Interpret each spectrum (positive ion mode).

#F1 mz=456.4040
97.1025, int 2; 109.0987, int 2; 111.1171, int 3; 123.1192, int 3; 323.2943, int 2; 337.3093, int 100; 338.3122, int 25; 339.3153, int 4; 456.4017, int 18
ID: Ranked ion formulas (unconfirmed): C27H54NO4+ (67% of fragment height). Elutes at 535 s.

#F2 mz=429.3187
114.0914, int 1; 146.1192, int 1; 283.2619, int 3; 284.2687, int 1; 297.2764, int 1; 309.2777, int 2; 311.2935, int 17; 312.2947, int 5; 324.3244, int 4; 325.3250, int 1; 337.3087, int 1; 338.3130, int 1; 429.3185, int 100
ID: Mass differences fit C6H10O4 to 283.2619. By mass alone: 146.1192 C7H16NO2+. Elutes at 547 s.

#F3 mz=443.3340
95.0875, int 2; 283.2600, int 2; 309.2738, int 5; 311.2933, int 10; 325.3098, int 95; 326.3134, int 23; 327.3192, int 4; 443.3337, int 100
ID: C23H48NaO6+; most likely C23H48O6 as [M+Na]+. No structure assigned. This ion alone may not settle the call. Confidence 0.78. Elutes at 547 s.
Annotated peaks: 309.2738 = C18H38NaO2+ | 311.2933 = C20H39O2+ | 325.3098 = C21H41O2+ | 443.3337 = C23H48NaO6+ precursor

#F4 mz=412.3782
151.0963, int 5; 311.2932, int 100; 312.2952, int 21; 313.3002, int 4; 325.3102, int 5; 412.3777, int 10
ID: Tentative composition C25H50NO3+. Confidence 0.74. Elutes at 550 s.
Possible structures for C25H50NO3 [M]+ (probability): 24% 2-(4-methylmorpholin-4-ium-4-yl)ethyl octadecanoate, CCCCCCCCCCCCCCCCCC(=O)OCC[N+]1(C)CCOCC1 | 76% not listed
Annotated peaks: 311.2932 = C20H39O2+ | 325.3102 = C21H41O2+ (C4H9NO lost) | 412.3777 = C25H50NO3+ precursor

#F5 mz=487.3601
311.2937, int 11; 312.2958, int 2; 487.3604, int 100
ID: C25H52NaO7+; most likely C25H52O7 as [M+Na]+. No structure assigned. This ion alone may not settle the call. Confidence 0.81. Elutes at 550 s.
Annotated peaks: 311.2937 = C20H39O2+ | 487.3604 = C25H52NaO7+ precursor

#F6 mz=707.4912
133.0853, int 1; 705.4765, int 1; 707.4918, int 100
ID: C35H72NaO12+; most likely C35H72O12 as [M+Na]+. No structure assigned. This ion alone may not settle the call. Confidence 0.75. Elutes at 560 s.
Annotated peaks: 133.0853 = C6H13O3+ | 707.4918 = C35H72NaO12+ precursor

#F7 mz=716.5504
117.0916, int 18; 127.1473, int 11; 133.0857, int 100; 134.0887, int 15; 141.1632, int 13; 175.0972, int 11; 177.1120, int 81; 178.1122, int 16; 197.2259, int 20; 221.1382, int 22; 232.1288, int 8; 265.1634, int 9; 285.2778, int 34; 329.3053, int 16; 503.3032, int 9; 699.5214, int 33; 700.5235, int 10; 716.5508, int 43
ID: C36H78NO12+; most likely C36H74O12 as [M+NH4]+. No structure assigned. Likely class: Organooxygen compounds. Confidence 0.87. Elutes at 587 s.
Possible structures for C36H74O12 [M+NH4]+ (probability): 43% CCCCCCCCCCCCCCOCCOCCOCCOCCOCCOCCOCCOCCOCCOCCOCCO | 57% not listed
Annotated peaks: 117.0916 = C6H13O2+ | 127.1473 = C9H19+ | 133.0857 = C6H13O3+ | 141.1632 = C10H21+ | 175.0972 = C8H15O4+ | 177.1120 = C8H17O4+ | 197.2259 = C14H29+ | 221.1382 = C10H21O5+ | 265.1634 = C12H25O6+ | 285.2778 = C18H37O2+ | 329.3053 = C20H41O3+ | 503.3032 = C22H47O12+ | 699.5214 = C36H75O12+ (NH3 lost) | 716.5508 = C36H78NO12+ precursor

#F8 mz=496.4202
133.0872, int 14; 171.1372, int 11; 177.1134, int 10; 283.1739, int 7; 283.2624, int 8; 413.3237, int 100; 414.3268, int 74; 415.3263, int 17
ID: Ion formula C26H58NO7+; adduct and structure open. Much of the strong signal is not assigned to this ion. Elutes at 600 s.

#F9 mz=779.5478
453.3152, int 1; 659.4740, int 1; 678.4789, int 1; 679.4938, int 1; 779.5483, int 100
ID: C39H80NaO13+; most likely C39H80O13 as [M+Na]+. No structure assigned. Likely class: Organooxygen compounds. This ion alone may not settle the call. Confidence 0.83. Elutes at 611 s.
Annotated peaks: 679.4938 = C36H71O11+ | 779.5483 = C39H80NaO13+ precursor

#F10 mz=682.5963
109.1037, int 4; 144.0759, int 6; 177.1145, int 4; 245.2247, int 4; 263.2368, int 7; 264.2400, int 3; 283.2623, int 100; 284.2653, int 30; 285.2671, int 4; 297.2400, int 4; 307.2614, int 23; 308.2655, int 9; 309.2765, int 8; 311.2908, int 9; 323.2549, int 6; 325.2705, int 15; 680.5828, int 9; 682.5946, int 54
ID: Tentative composition C41H80NO6+. Confidence 0.58. Elutes at 638 s.
Annotated peaks: 263.2368 = C18H31O+ | 283.2623 = C18H35O2+ | 307.2614 = C20H35O2+ | 309.2765 = C20H37O2+ | 311.2908 = C20H39O2+ | 323.2549 = C20H35O3+ | 325.2705 = C20H37O3+ | 682.5946 = C41H80NO6+ precursor

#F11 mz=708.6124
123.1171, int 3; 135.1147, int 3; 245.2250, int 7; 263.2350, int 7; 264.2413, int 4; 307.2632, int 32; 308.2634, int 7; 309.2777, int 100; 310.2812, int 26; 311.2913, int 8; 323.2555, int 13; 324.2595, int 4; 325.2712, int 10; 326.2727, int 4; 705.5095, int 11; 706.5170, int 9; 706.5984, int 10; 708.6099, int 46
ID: Tentative composition C43H82NO6+. Confidence 0.56. Elutes at 648 s.
Annotated peaks: 245.2250 = C18H29+ | 263.2350 = C18H31O+ | 307.2632 = C20H35O2+ | 309.2777 = C20H37O2+ | 311.2913 = C20H39O2+ | 323.2555 = C20H35O3+ | 325.2712 = C20H37O3+ | 708.6099 = C43H82NO6+ precursor

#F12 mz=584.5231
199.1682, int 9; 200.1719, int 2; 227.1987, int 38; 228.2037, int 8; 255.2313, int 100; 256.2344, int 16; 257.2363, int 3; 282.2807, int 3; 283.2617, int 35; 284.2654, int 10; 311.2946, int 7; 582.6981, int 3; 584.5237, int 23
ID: Ranked ion formulas (unconfirmed): C35H70NO5+ (70% of fragment height). Top candidate: [M+NH4]+ of C35H66O5. Assuming C35H70NO5+: main product ions: 311.2946 C20H39O2+, 283.2617 C18H35O2+, 255.2313 C16H31O2+, 227.1987 C14H27O2+, 199.1682 C12H23O2+. Elutes at 651 s.

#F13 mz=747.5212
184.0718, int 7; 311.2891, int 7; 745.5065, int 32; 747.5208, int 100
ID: Tentative composition C38H76NaO12+. This ion alone may not settle the call. Elutes at 663 s.

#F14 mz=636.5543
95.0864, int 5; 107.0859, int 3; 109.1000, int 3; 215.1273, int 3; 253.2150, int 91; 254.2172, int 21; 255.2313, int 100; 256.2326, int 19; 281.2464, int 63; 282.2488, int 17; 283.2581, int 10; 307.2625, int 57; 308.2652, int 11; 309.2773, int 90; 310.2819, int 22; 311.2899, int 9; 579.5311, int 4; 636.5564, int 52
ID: Tentative composition C39H74NO5+. Confidence 0.66. Elutes at 664 s.
Annotated peaks: 95.0864 = C7H11+ | 253.2150 = C16H29O2+ | 255.2313 = C16H31O2+ | 281.2464 = C18H33O2+ | 307.2625 = C20H35O2+ | 309.2773 = C20H37O2+ | 579.5311 = C37H71O4+ (C2H3NO lost) | 636.5564 = C39H74NO5+ precursor

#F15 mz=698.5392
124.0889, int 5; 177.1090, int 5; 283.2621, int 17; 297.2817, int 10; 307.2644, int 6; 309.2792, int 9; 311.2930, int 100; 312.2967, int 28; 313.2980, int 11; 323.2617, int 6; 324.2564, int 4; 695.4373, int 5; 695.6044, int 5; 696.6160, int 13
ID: [M+NH4]+ of C36H72O11; a weak lead is CCCCCCCCCCCCCCCCCC(=O)OCCOCCOCCOCCOCCOCCOCCOCCOCCO or something close to it. Likely class: Fatty Acyls. Confidence 0.63. Elutes at 665 s.
Possible structures for C36H72O11 [M+NH4]+ (probability): 63% CCCCCCCCCCCCCCCCCC(=O)OCCOCCOCCOCCOCCOCCOCCOCCOCCO | 37% not listed
Annotated peaks: 283.2621 = C18H35O2+ | 297.2817 = C19H37O2+ | 307.2644 = C20H35O2+ | 309.2792 = C20H37O2+ | 311.2930 = C20H39O2+ | 324.2564 = C19H34NO3+

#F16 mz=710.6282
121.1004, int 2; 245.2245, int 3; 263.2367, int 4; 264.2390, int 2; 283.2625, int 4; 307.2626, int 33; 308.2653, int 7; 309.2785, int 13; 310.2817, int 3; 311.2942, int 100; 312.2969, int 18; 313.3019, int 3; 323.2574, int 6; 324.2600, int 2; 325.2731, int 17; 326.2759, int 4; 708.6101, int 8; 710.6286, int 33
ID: Tentative composition C43H84NO6+. Confidence 0.51. Elutes at 670 s.
Annotated peaks: 263.2367 = C18H31O+ | 283.2625 = C18H35O2+ | 307.2626 = C20H35O2+ | 309.2785 = C20H37O2+ | 311.2942 = C20H39O2+ | 323.2574 = C20H35O3+ | 325.2731 = C20H37O3+ | 710.6286 = C43H84NO6+ precursor

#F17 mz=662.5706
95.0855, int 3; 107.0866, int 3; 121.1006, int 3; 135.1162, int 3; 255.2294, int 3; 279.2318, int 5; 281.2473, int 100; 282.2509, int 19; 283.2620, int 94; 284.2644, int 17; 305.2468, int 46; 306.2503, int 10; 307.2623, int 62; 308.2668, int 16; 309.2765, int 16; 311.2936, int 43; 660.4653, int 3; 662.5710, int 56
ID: Tentative composition C41H76NO5+. Elutes at 670 s.
Annotated peaks: 279.2318 = C18H31O2+ | 281.2473 = C18H33O2+ | 283.2620 = C18H35O2+ | 305.2468 = C20H33O2+ | 307.2623 = C20H35O2+ | 309.2765 = C20H37O2+ | 311.2936 = C20H39O2+ | 662.5710 = C41H76NO5+ precursor

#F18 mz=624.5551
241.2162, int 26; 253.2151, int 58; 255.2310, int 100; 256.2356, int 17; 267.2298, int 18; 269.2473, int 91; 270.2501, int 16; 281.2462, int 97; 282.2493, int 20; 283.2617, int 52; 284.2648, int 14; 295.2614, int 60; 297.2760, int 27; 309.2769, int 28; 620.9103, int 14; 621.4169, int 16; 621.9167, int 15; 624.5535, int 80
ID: Tentative composition C38H74NO5+. Elutes at 671 s.
Annotated peaks: 241.2162 = C15H29O2+ | 253.2151 = C16H29O2+ | 255.2310 = C16H31O2+ | 267.2298 = C17H31O2+ | 269.2473 = C17H33O2+ | 281.2462 = C18H33O2+ | 283.2617 = C18H35O2+ | 295.2614 = C19H35O2+ | 297.2760 = C19H37O2+ | 309.2769 = C20H37O2+ | 624.5535 = C38H74NO5+ precursor

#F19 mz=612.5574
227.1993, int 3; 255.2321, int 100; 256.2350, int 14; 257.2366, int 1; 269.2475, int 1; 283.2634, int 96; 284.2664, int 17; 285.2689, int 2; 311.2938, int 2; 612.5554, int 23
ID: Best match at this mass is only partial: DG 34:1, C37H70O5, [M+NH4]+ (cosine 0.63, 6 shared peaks). Elutes at 676 s.

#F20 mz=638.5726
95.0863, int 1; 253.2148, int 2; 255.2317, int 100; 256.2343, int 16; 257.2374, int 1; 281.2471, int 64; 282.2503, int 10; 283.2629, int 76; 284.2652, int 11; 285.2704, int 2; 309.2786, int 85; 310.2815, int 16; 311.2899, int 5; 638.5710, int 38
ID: C39H76NO5+; most likely C39H76NO5 as [M]+. No structure assigned. Confidence 0.76. Elutes at 679 s.
Possible structures for C39H76NO5 [M]+ (probability): 15% CCCCCCCCC=CCCCCCCCC(=O)OCC[N+](C)(CCO)CCOC(=O)CCCCCCCCCCCCC (in silico) | 85% not listed
Annotated peaks: 255.2317 = C16H31O2+ | 281.2471 = C18H33O2+ | 283.2629 = C18H35O2+ | 309.2786 = C20H37O2+ | 638.5710 = C39H76NO5+ precursor

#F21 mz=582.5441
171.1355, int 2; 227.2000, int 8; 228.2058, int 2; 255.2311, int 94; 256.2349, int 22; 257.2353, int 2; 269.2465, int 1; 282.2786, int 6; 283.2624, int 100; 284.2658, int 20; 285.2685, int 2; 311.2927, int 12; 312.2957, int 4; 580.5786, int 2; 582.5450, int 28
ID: Tentative composition C36H72NO4+. Confidence 0.82. Elutes at 683 s.
Annotated peaks: 227.2000 = C14H27O2+ | 255.2311 = C16H31O2+ | 282.2786 = C18H36NO+ | 283.2624 = C18H35O2+ | 311.2927 = C20H39O2+ | 582.5450 = C36H72NO4+ precursor

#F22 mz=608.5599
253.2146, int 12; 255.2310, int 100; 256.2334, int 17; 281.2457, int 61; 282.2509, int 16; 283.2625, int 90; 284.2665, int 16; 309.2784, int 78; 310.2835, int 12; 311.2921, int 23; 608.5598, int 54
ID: Tentative composition C38H74NO4+. Confidence 0.76. Elutes at 688 s.
Possible structures for C38H74NO4 [M]+ (probability): 20% CCCCCCCCC=CCCCCCCCC(=O)OCC[N+](C)(C)CCOC(=O)CCCCCCCCCCCCC (in silico) | 80% not listed
Annotated peaks: 253.2146 = C16H29O2+ | 255.2310 = C16H31O2+ | 281.2457 = C18H33O2+ | 283.2625 = C18H35O2+ | 309.2784 = C20H37O2+ | 311.2921 = C20H39O2+ | 608.5598 = C38H74NO4+ precursor

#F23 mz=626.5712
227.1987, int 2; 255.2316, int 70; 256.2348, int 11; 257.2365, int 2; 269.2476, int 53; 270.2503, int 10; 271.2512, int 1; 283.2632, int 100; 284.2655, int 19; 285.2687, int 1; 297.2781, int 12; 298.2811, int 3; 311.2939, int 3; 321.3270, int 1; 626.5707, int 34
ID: Tentative composition C38H76NO5+. This ion alone may not settle the call. Confidence 0.69. Elutes at 688 s.
Annotated peaks: 255.2316 = C16H31O2+ | 269.2476 = C17H33O2+ | 283.2632 = C18H35O2+ | 297.2781 = C19H37O2+ | 626.5707 = C38H76NO5+ precursor

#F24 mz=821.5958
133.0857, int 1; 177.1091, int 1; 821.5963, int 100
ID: Tentative composition C42H86NaO13+. Confidence 0.64. Elutes at 689 s.
Possible structures for C42H86O13 [M+Na]+ (probability): 23% CCCCCCCCCCCCCCCCCCOCCOCCOCCOCCOCCOCCOCCOCCOCCOCCOCCOCCO | 14% CCCCCCCCCCCCOCC(C)OCC(C)OCC(C)OCC(C)OCC(C)OCC(C)OCCOCCOCCOCCOCCOCCO | 63% not listed
Annotated peaks: 133.0857 = C6H13O3+ | 821.5963 = C42H86NaO13+ precursor

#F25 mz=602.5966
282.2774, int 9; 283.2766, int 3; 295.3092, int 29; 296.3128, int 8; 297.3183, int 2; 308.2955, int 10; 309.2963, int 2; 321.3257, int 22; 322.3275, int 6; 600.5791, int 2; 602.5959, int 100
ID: Tentative composition C39H76N3O+. Confidence 0.62. Elutes at 689 s.
Possible structures for C39H75N3O [M+H]+ (probability): 19% CCCCCCCCC=CCCCCCCCC(=O)NC(C)N1CCN=C1CCCCCCCCCCCCCCCC (in silico) | 81% not listed
Annotated peaks: 282.2774 = C18H36NO+ | 283.2766 = C17H35N2O+ | 295.3092 = C19H39N2+ | 308.2955 = C20H38NO+ | 321.3257 = C21H41N2+ | 602.5959 = C39H76N3O+ precursor

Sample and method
Source given for the study: Homo sapiens
Instrument: maXis
Preparation in this study: Dust extracts analysed by reversed-phase LC on a Bruker maXis QTOF, positive mode data-dependent MS/MS, m/z 50-2000, 16 min gradient.
This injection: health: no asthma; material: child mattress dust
Data set: Mattress Dust
MassIVE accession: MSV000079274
